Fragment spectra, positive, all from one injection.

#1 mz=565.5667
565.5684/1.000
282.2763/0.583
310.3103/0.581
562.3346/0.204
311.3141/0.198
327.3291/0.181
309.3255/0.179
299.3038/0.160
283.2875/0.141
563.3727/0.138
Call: Best ion formula, uncertain: C36H73N2O2+. RT 8.8 min.

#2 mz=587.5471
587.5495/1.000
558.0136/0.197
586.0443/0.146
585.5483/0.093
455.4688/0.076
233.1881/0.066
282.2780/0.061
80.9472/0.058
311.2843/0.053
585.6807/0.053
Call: The ion is C36H72N2NaO2+. This ion alone may not settle the call. RT 8.9 min.

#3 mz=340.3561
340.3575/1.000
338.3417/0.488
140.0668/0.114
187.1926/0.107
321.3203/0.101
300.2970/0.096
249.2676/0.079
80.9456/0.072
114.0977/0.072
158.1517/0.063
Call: The ion is C22H46NO+. This scan alone may not settle the call. RT 8.9 min.

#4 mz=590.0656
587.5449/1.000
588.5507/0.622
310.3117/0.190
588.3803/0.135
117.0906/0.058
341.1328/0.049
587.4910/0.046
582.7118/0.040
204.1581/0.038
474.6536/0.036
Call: Reads as inorganic or metal-containing ion. RT 9.1 min.

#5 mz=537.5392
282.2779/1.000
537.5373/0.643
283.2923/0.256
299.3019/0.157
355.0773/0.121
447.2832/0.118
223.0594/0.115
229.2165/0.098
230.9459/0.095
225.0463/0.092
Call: [M+H]+ of C34H68N2O2; a weak lead is N-[2-(hexadecanoylamino)ethyl]hexadecanamide, CCCCCCCCCCCCCCCC(=O)NCCNC(=O)CCCCCCCCCCCCCCC or something close to it. This scan alone may not settle the call. RT 9.2 min.
Candidates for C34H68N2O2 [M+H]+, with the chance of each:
- N-[2-(hexadecanoylamino)ethyl]hexadecanamide, CCCCCCCCCCCCCCCC(=O)NCCNC(=O)CCCCCCCCCCCCCCC (0.68)
- something else (0.32)
Peaks:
- m/z 537.5373 precursor
- m/z 282.2779 C18H36NO+
- m/z 229.2165 C14H29O2+

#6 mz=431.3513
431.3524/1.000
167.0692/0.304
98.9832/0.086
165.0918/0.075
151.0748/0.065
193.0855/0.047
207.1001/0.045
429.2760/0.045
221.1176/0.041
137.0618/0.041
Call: The ion is C28H47O3+. Class: Prenol lipids. This scan alone may not settle the call. RT 9.2 min.
Peaks:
- m/z 431.3524 precursor
- m/z 221.1176 C13H17O3+
- m/z 207.1001 C12H15O3+
- m/z 193.0855 C11H13O3+
- m/z 167.0692 C9H11O3+
- m/z 151.0748 C9H11O2+

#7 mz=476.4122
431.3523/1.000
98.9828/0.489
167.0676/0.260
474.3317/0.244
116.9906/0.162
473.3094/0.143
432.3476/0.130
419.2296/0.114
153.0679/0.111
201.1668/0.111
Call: Best ion formula, uncertain: C30H54NO3+. This scan alone may not settle the call. Much of the strong signal is not assigned to this ion. RT 9.2 min.

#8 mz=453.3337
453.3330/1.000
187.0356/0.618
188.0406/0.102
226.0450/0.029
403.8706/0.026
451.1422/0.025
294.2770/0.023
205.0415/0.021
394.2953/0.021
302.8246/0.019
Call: Best ion formula, uncertain: C30H45O3+. This scan alone may not settle the call. RT 9.2 min.

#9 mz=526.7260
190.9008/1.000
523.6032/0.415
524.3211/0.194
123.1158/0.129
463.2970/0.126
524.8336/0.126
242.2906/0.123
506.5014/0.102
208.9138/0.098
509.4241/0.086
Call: Reads as inorganic or metal-containing ion. This scan alone may not settle the call. RT 9.3 min.

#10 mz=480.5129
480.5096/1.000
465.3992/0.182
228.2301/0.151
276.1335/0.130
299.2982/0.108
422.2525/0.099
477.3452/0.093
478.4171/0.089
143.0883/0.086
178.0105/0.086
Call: Best ion formula, uncertain: C32H66NO+. This scan alone may not settle the call. RT 9.4 min.

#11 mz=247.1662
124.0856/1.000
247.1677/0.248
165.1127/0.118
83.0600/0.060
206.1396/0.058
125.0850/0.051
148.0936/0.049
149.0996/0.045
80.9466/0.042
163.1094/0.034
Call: Best ion formula, uncertain: C12H19N6+. RT 9.5 min.
Peaks:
- m/z 247.1677 precursor
- m/z 206.1396 C10H16N5+
- m/z 165.1127 C8H13N4+
- m/z 124.0856 C6H10N3+
- m/z 83.0600 C4H7N2+

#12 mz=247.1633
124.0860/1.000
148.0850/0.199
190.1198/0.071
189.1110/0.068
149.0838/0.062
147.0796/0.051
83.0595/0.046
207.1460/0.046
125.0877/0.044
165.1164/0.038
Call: Best ion formula, uncertain: C11H23N2O4+. This scan alone may not settle the call. Much of the strong signal is not assigned to this ion. RT 9.5 min.

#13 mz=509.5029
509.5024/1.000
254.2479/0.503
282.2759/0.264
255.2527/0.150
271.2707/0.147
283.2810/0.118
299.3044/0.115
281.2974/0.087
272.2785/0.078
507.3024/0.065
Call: Best ion formula, uncertain: C32H65N2O2+. This scan alone may not settle the call. RT 9.7 min.

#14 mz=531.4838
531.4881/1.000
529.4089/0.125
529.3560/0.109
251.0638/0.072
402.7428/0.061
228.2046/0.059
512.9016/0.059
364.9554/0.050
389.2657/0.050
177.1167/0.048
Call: Best ion formula, uncertain: C32H64N2NaO2+. This ion alone may not settle the call. RT 9.7 min.

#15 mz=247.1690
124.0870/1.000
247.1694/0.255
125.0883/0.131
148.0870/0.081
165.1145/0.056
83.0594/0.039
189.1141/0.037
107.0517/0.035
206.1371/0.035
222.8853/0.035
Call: The ion is C16H23O2+. This scan alone may not settle the call. RT 9.9 min.

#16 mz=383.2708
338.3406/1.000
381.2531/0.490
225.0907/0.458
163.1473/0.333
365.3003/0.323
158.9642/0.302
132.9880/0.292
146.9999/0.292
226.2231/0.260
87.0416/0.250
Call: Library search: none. Formula: undetermined. Small ions: 163.1473 C12H19+. RT 9.9 min.

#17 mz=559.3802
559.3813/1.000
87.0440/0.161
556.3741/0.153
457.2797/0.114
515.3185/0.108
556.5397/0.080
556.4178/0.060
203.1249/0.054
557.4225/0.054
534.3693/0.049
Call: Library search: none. Formula: undetermined. Small ions: 87.0440 C4H7O2+. RT 10.0 min.

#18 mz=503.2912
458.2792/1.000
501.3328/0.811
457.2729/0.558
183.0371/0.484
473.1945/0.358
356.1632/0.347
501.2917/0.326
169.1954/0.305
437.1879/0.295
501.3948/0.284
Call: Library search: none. Formula: undetermined. Small ions: 169.1954 C12H25+. RT 10.3 min.

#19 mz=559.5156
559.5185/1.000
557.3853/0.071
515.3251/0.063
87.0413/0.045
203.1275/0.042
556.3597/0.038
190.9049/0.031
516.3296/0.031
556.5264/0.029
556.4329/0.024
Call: Best ion formula, uncertain: C34H68N2NaO2+. This ion alone may not settle the call. RT 10.4 min.

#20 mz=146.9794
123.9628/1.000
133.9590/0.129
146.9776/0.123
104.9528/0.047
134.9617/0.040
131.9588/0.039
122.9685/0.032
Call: Reads as inorganic or metal-containing ion. RT 10.4 min.

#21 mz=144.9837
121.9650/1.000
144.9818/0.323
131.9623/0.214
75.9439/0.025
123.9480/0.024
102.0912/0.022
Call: Best ion formula, uncertain: C5H2N2NaS+. Much of the strong signal is not assigned to this ion. RT 10.4 min.

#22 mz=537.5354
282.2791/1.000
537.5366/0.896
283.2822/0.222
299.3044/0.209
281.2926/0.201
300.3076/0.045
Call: [M+H]+ of C34H68N2O2; a weak lead is N-[2-(hexadecanoylamino)ethyl]hexadecanamide, CCCCCCCCCCCCCCCC(=O)NCCNC(=O)CCCCCCCCCCCCCCC or something close to it. Class: Fatty Acyls. RT 10.4 min.
Candidates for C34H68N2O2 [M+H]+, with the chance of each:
- N-[2-(hexadecanoylamino)ethyl]hexadecanamide, CCCCCCCCCCCCCCCC(=O)NCCNC(=O)CCCCCCCCCCCCCCC (0.68)
- something else (0.32)
Peaks:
- m/z 537.5366 precursor
- m/z 299.3044 C18H39N2O+
- m/z 282.2791 C18H36NO+

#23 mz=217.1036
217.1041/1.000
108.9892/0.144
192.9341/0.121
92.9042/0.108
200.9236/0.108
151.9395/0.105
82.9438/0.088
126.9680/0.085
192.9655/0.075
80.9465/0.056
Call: Reads as inorganic or metal-containing ion. This scan alone may not settle the call. RT 10.5 min.

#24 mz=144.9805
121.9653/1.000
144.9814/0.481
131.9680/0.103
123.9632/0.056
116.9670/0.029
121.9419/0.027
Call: Reads as inorganic or metal-containing ion. RT 10.5 min.

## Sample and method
Mass spectrometer: maXis
Study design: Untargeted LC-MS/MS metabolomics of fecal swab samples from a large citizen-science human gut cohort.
This injection: run type: blank
Dataset: AmericanGut3K dataset
Accession: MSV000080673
